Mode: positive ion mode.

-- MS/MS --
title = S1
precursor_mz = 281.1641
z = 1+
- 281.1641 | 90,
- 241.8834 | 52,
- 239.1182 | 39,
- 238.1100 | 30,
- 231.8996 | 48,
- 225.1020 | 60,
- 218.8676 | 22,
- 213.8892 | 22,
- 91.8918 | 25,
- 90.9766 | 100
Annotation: Likely inorganic or metal-containing ion. A better scan would help confirm this. Estimated probability 0.76. Retention 8.3 min.

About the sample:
Source: Mus sp.
Instrument: Q Exactive
Material: small intestine lumen contents
Study: Mice GI lumen contents
